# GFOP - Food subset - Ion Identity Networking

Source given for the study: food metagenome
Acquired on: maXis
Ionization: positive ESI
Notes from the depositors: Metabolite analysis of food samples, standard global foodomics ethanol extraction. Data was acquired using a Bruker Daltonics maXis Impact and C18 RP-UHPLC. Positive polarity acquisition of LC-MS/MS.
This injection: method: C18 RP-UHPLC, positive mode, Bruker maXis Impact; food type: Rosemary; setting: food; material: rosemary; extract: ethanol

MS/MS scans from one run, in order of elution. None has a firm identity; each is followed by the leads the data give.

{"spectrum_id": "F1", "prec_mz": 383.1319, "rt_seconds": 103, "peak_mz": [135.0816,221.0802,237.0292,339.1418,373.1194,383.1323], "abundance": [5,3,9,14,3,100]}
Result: Tentative composition C16H24NaO9+. Estimated probability 0.85.
Fragment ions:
  383.1323: C16H24NaO9+ (precursor)
  339.1418: C15H24NaO7+ loss of CO2
  221.0802: C12H13O4+

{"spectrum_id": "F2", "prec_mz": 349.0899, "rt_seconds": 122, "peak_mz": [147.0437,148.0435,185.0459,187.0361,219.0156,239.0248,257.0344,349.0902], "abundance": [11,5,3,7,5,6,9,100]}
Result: Ion C15H18NaO8+, likely [M+Na]+ of C15H18O8; structure open.

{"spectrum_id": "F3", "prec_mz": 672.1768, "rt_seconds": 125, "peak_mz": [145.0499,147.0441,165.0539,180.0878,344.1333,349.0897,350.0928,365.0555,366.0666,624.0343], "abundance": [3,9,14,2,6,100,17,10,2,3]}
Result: Ranked ion formulas (unconfirmed): C28H34NO18+ 0.84. Assuming C28H34NO18+: assigned ions: 365.0555 C9H17O15+, 344.1333 C15H22NO8+, 165.0539 C9H9O3+, 147.0441 C9H7O2+.

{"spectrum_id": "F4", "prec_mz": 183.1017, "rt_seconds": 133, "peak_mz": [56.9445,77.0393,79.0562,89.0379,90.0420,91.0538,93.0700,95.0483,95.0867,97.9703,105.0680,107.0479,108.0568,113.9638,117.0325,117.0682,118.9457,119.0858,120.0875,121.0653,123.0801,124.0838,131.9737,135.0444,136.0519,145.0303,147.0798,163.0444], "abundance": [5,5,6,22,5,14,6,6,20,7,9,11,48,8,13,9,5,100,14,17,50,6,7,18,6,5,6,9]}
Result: Ion C10H15O3+, likely [M+H]+ of C10H14O3; structure open. Estimated probability 0.77.
Fragment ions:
  147.0798: C10H11O+ loss of 2 H2O
  135.0444: C8H7O2+ loss of C2H8O
  123.0801: C8H11O+ loss of C2H4O2
  121.0653: C8H9O+ loss of C2H6O2
  119.0858: C9H11+ loss of CH2O2 + H2O
  108.0568: C7H8O+•
  95.0483: C6H7O+ loss of C4H8O2
  93.0700: C7H9+ loss of C3H6O3
  91.0538: C7H7+ loss of C3H8O3
  89.0379: C7H5+ loss of C3H10O3
  77.0393: C6H5+

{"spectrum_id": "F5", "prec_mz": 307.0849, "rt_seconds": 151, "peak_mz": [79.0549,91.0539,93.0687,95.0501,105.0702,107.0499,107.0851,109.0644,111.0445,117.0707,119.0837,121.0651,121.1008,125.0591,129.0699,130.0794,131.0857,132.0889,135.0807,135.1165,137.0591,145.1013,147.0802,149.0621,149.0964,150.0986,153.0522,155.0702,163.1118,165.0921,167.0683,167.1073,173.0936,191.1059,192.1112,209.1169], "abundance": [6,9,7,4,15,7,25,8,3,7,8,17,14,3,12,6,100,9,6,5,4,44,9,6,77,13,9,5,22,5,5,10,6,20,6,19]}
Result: Tentative composition C12H19O7S+. Estimated probability 0.55.
Candidates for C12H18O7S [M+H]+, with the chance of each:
  Sulfo jasmonate, O=C(O)CC1CCC(=O)C1CC=CCCOS(=O)(=O)O: 0.23
  CC(C=CCC1C(=O)CCC1CC(=O)O)OS(=O)(=O)O: 0.06
  not listed: 0.71
Fragment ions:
  209.1169: C12H17O3+ loss of H2O4S
  167.1073: C10H15O2+
  163.1118: C11H15O+
  155.0702: C8H11O3+
  149.0964: C10H13O+
  147.0802: C10H11O+
  145.1013: C11H13+
  135.1165: C10H15+
  135.0807: C9H11O+
  131.0857: C10H11+
  129.0699: C10H9+
  121.1008: C9H13+
  121.0651: C8H9O+
  117.0707: C9H9+
  109.0644: C7H9O+
  107.0851: C8H11+
  107.0499: C7H7O+
  105.0702: C8H9+
  95.0501: C6H7O+
  91.0539: C7H7+
  79.0549: C6H7+

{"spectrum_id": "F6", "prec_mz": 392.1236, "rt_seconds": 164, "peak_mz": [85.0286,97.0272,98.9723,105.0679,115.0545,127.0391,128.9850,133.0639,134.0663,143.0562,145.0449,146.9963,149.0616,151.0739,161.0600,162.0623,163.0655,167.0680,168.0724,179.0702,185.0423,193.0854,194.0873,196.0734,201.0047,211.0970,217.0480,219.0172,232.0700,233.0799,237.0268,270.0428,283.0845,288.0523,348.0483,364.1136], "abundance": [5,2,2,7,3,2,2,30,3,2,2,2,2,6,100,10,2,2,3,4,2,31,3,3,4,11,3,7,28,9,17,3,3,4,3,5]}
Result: Low-mass fragments fit 85.0286 C4H5O2+. Ranked ion formulas (unconfirmed): C16H21F3N3O3S+ 0.21.

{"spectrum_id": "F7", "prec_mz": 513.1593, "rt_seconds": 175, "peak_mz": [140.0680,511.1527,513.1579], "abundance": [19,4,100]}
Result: Tentative composition C21H30NaO13+. A better scan would help confirm this.

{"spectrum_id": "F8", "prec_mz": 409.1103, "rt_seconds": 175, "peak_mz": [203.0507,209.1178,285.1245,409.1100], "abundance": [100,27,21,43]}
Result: Tentative composition C17H22NaO10+. Another ion of the same compound would help confirm this.

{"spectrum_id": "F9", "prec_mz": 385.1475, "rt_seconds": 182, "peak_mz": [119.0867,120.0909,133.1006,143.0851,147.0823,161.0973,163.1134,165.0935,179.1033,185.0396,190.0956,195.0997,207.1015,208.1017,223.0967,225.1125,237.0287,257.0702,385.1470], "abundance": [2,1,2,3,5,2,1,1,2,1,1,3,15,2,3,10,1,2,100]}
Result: Tentative composition C16H26NaO9+. Estimated probability 0.59.
Fragment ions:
  385.1470: C16H26NaO9+ (precursor)
  225.1125: C12H17O4+
  223.0967: C12H15O4+
  207.1015: C12H15O3+
  195.0997: C9H16NaO3+
  179.1033: C9H16NaO2+
  143.0851: C11H11+
  133.1006: C10H13+

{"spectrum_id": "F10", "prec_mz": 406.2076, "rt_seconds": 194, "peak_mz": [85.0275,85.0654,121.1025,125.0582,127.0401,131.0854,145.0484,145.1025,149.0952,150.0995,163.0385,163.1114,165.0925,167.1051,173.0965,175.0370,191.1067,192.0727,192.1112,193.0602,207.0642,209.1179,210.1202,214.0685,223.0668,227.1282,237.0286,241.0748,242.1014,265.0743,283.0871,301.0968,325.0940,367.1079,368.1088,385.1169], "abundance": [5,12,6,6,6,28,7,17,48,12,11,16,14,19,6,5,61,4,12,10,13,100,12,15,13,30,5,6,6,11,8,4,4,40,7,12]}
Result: [M+NH4]+ of C18H28O9; probably 12:4+3O fatty acyl hexoside, O=C(O)CC1CCC(=O)C1CC=CCCOC1OC(CO)C(O)C(O)C1O or a near isomer. Likely class: Fatty Acyls. Estimated probability 0.70.
Candidates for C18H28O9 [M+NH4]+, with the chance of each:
  12:4+3O fatty acyl hexoside, O=C(O)CC1CCC(=O)C1CC=CCCOC1OC(CO)C(O)C(O)C1O: 0.11
  CC=CC(CC1C(=O)CCC1CC(=O)O)OC1OC(CO)C(O)C(O)C1O: 0.06
  beta-Glucopyranosyl-11-hydroxyjasmonic acid, CC(C=CCC1C(=O)CCC1CC(=O)O)OC1OC(CO)C(O)C(O)C1O: 0.04
  O=C(O)CC1CCC(=O)C1CC=CCCOC1C(CO)OC(O)C(O)C1O: 0.03
  not listed: 0.76
Fragment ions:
  242.1014: C11H16NO5+
  227.1282: C12H19O4+
  209.1179: C12H17O3+
  207.0642: C11H11O4+
  191.1067: C12H15O2+
  173.0965: C12H13O+
  163.1114: C11H15O+
  163.0385: C9H7O3+
  149.0952: C10H13O+
  131.0854: C10H11+
  85.0654: C5H9O+
  85.0275: C4H5O2+

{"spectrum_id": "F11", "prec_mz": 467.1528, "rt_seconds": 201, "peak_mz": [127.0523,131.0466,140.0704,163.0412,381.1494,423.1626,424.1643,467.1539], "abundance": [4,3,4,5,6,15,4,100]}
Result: Tentative composition C20H28NaO11+. Estimated probability 0.72.
Fragment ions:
  467.1539: C20H28NaO11+ (precursor)
  423.1626: C19H28NaO9+ loss of CO2
  131.0466: C7H8NaO+

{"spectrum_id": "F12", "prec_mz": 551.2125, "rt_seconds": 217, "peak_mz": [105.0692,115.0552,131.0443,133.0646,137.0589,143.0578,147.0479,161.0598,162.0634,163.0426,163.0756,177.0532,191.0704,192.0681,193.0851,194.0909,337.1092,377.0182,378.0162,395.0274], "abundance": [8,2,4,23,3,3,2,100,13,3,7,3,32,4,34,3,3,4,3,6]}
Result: Ion C27H35O12+, likely [M+H]+ of C27H34O12; structure open. Estimated probability 0.72.
Fragment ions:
  193.0851: C11H13O3+
  191.0704: C11H11O3+
  163.0756: C10H11O2+
  161.0598: C10H9O2+
  133.0646: C9H9O+
  105.0692: C8H9+

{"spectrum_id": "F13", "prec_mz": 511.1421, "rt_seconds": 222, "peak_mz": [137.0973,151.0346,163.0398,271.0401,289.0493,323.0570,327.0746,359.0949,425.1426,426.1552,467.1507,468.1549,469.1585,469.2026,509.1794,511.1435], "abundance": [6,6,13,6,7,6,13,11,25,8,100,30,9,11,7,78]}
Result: Mass differences fit CO2 to 467.1507, C3H2O3 to 425.1426.

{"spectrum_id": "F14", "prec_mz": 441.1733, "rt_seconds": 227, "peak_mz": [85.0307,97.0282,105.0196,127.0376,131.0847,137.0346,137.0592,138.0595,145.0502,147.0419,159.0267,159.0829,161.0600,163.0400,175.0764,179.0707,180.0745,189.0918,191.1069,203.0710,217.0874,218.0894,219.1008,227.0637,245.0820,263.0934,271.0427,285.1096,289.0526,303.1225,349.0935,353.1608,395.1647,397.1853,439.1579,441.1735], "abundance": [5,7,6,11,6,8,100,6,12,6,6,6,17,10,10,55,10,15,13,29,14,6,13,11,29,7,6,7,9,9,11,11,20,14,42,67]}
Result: Ion C19H30NaO10+, likely [M+Na]+ of C19H30O10; structure open. A better scan would help confirm this. Estimated probability 0.92.
Candidates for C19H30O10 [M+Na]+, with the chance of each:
  CC(C)C1=CC(OC2OC(COC(=O)CC(=O)O)C(O)C(O)C2O)C(C)(O)CC1: 0.15
  C=CC(C)(O)CCC=C(C)COC1OC(COC(=O)CC(=O)O)C(O)C(O)C1O (in silico): 0.04
  not listed: 0.81
Fragment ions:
  441.1735: C19H30NaO10+ (precursor)
  353.1608: C18H25O7+ loss of CH5NaO3
  303.1225: C17H19O5+
  289.0526: C9H14NaO9+
  271.0427: C9H12NaO8+
  219.1008: C13H15O3+
  203.0710: C12H11O3+
  191.1069: C12H15O2+
  189.0918: C12H13O2+
  179.0707: C10H11O3+
  161.0600: C10H9O2+
  159.0267: C4H8NaO5+
  147.0419: C7H8NaO2+
  145.0502: C6H9O4+
  137.0592: C8H9O2+
  131.0847: C10H11+
  97.0282: C5H5O2+

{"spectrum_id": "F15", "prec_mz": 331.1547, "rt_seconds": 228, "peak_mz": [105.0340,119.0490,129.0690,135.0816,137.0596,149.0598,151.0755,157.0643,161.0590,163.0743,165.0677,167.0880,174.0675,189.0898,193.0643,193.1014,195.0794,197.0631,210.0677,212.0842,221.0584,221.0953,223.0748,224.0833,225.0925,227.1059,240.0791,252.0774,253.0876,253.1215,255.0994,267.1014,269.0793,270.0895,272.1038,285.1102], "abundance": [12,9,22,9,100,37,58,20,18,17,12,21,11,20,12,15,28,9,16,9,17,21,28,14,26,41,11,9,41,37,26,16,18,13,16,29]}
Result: Ion C19H23O5+, likely [M+H]+ of C19H22O5; structure open. A better scan would help confirm this. Estimated probability 0.85.
Fragment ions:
  272.1038: C16H16O4+•
  270.0895: C16H14O4+•
  267.1014: C17H15O3+ loss of C2H8O2
  253.1215: C17H17O2+ loss of C2H6O3
  227.1059: C15H15O2+
  224.0833: C15H12O2+•
  221.0953: C16H13O+
  210.0677: C14H10O2+•
  193.1014: C15H13+
  174.0675: C11H10O2+•
  161.0590: C10H9O2+
  157.0643: C11H9O+
  151.0755: C9H11O2+
  149.0598: C9H9O2+
  137.0596: C8H9O2+
  129.0690: C10H9+
  119.0490: C8H7O+
  105.0340: C7H5O+

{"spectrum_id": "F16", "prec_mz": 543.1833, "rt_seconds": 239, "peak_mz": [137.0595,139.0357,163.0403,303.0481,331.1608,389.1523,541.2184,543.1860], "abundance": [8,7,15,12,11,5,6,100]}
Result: Tentative composition C26H32NaO11+.
